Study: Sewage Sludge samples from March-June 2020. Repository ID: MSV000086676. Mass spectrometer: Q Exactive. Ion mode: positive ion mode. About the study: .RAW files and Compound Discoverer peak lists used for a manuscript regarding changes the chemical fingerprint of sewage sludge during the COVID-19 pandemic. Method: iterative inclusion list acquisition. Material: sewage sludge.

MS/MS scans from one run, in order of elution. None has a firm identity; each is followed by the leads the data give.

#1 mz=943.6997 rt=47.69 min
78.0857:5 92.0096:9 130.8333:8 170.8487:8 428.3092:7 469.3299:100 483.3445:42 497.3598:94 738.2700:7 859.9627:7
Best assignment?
Ion formula probably C58H96NaO8+.

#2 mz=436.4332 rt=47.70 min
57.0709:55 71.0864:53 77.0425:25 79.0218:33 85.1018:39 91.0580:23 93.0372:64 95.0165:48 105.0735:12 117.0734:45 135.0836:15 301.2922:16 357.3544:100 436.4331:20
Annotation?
By mass alone: 85.1018 C6H13+. No confident formula. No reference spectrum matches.

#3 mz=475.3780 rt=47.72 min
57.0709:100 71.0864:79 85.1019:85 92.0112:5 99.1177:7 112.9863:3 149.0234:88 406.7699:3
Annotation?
Likely formula C30H50O4 ([M+H]+, ion C30H51O4+). Likely class: Benzene and substituted derivatives.
Ranked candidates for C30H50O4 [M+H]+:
bis(9-methyldecyl) benzene-1,2-dicarboxylate, CC(C)CCCCCCCCOC(=O)c1ccccc1C(=O)OCCCCCCCCC(C)C, p=15%
Diundecyl phthalate, CCCCCCCCCCCOC(=O)c1ccccc1C(=O)OCCCCCCCCCCC, p=7%
bis(3,7,7-trimethyloctyl) benzene-1,2-dicarboxylate, CC(CCCC(C)(C)C)CCOC(=O)c1ccccc1C(=O)OCCC(C)CCCC(C)(C)C, p=5%
something else, p=73%
Peak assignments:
57.0709: C4H9+
71.0864: C5H11+
85.1019: C6H13+
99.1177: C7H15+
149.0234: C8H5O3+

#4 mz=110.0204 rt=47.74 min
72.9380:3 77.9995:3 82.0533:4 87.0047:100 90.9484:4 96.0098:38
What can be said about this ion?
Probably not a sample metabolite as such: magnesium adduct ion, MgC2H4N3O+.

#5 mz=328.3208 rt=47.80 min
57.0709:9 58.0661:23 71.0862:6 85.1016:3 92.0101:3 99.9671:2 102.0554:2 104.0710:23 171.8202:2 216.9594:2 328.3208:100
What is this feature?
Likely carboxymethyl-hexadecyl-dimethylazanium, CCCCCCCCCCCCCCCC[N+](C)(C)CC(=O)[O-] or a close isomer (C20H41NO2, [M+H]+). Likely class: Carboxylic acids and derivatives.
Ranked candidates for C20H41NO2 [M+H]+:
carboxymethyl-hexadecyl-dimethylazanium, CCCCCCCCCCCCCCCC[N+](C)(C)CC(=O)[O-], p=80%
something else, p=20%
Peak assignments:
57.0709: C4H9+
58.0661: C3H8N+
71.0862: C5H11+
85.1016: C6H13+
102.0554: C4H8NO2+
104.0710: C4H10NO2+
328.3208: C20H42NO2+ precursor

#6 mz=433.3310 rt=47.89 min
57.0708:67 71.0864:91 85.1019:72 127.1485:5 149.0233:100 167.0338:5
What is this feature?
Likely formula C27H44O4 ([M+H]+, ion C27H45O4+). Likely class: Benzene and substituted derivatives.
Ranked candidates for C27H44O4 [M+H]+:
CC(C)CCCCCCCOC(=O)c1ccccc1C(=O)OCCCCCCC(C)C, p=14%
2-O-decyl 1-O-nonyl benzene-1,2-dicarboxylate, CCCCCCCCCCOC(=O)c1ccccc1C(=O)OCCCCCCCCC, p=9%
something else, p=77%
Peak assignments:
57.0708: C4H9+
71.0864: C5H11+
85.1019: C6H13+
127.1485: C9H19+
149.0233: C8H5O3+
167.0338: C8H7O4+

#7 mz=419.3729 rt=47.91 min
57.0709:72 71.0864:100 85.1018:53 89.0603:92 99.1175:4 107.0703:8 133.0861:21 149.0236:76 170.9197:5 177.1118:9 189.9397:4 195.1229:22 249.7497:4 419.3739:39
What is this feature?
Ion formula probably C24H51O5+.
Ranked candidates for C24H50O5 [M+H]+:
2-[2-[2-(2-hexadecoxyethoxy)ethoxy]ethoxy]ethanol, CCCCCCCCCCCCCCCCOCCOCCOCCOCCO, p=49%
something else, p=51%
Peak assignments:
57.0709: C4H9+
71.0864: C5H11+
85.1018: C6H13+
99.1175: C7H15+
107.0703: C4H11O3+
195.1229: C8H19O5+
419.3739: C24H51O5+ precursor

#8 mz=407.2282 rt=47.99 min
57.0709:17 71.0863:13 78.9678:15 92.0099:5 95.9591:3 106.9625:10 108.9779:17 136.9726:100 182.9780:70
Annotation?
Likely formula C20H38O4S2 ([M+H]+, ion C20H39O4S2+).
Ranked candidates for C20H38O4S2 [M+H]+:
CCCCC(CC)COC(=O)CSSCC(=O)OCC(CC)CCCC, p=40%
CC(C)CCCCCOC(=O)CSSCC(=O)OCCCCCC(C)C, p=6%
octyl 2-[(2-octoxy-2-oxoethyl)disulfanyl]acetate, CCCCCCCCOC(=O)CSSCC(=O)OCCCCCCCC, p=4%
something else, p=50%
Peak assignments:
57.0709: C4H9+
71.0863: C5H11+
78.9678: CH3S2+
106.9625: C2H3OS2+
108.9779: C2H5OS2+
136.9726: C3H5O2S2+
182.9780: C4H7O4S2+

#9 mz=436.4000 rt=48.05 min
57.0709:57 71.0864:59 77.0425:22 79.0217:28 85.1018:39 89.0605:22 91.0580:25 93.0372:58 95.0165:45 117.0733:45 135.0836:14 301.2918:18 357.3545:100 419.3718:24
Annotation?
The ion is C24H54NO5+. A better scan would help confirm this.

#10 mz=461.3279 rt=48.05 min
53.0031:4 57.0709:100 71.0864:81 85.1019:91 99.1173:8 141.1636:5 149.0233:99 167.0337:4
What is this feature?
By mass alone: 99.1173 C7H15+, 85.1019 C6H13+, 71.0864 C5H11+. No confident formula. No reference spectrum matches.

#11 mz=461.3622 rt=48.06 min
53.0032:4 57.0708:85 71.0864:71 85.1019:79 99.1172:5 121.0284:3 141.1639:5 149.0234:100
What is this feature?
Tentatively CC(C)CCCCCCCCOC(=O)c1ccccc1C(=O)OCCCCCCCC(C)C or a related isomer (C29H48O4, [M+H]+). Likely class: Benzene and substituted derivatives.
Ranked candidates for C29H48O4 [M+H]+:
CC(C)CCCCCCCCOC(=O)c1ccccc1C(=O)OCCCCCCCC(C)C, p=16%
1-O-decyl 2-O-undecyl benzene-1,2-dicarboxylate, CCCCCCCCCCCOC(=O)c1ccccc1C(=O)OCCCCCCCCCC, p=8%
CC(C)CCCCCCCCCCOC(=O)c1ccccc1C(=O)OCCCCCC(C)C, p=5%
1-O-decyl 2-O-(9-methyldecyl) benzene-1,2-dicarboxylate, CCCCCCCCCCOC(=O)c1ccccc1C(=O)OCCCCCCCCC(C)C, p=4%
2-O-(8-methylnonyl) 1-O-undecyl benzene-1,2-dicarboxylate, CCCCCCCCCCCOC(=O)c1ccccc1C(=O)OCCCCCCCC(C)C, p=3%
something else, p=64%
Peak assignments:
53.0032: C3HO+
57.0708: C4H9+
71.0864: C5H11+
85.1019: C6H13+
99.1172: C7H15+
141.1639: C10H21+
149.0234: C8H5O3+

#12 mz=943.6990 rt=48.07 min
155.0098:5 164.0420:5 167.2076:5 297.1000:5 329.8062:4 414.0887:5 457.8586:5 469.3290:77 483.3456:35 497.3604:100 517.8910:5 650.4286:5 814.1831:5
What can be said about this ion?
Ion formula probably C58H96NaO8+.

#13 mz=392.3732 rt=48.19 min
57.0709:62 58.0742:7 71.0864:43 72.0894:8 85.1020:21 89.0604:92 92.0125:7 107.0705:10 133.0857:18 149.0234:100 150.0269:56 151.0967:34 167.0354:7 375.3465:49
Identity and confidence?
Likely formula C22H46O4 ([M+NH4]+, ion C22H50NO4+).
Ranked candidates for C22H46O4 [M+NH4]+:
2-[2-(2-hexadecoxyethoxy)ethoxy]ethanol, CCCCCCCCCCCCCCCCOCCOCCOCCO, p=52%
2-[2-[2-(2-hexyldecoxy)ethoxy]ethoxy]ethanol, CCCCCCCCC(CCCCCC)COCCOCCOCCO, p=4%
CC(C)CCCCCCCCCCCCCOCCOCCOCCO (in silico), p=3%
something else, p=41%
Peak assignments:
57.0709: C4H9+
71.0864: C5H11+
85.1020: C6H13+
107.0705: C4H11O3+
151.0967: C6H15O4+

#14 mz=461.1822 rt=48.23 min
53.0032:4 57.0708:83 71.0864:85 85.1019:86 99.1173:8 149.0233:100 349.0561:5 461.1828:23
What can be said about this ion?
By mass alone: 99.1173 C7H15+, 85.1019 C6H13+, 71.0864 C5H11+. No confident formula. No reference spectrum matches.

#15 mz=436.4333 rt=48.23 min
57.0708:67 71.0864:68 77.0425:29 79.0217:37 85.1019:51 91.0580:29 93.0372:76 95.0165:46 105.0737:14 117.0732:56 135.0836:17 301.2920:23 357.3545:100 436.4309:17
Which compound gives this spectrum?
By mass alone: 85.1019 C6H13+. No confident formula. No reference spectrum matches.
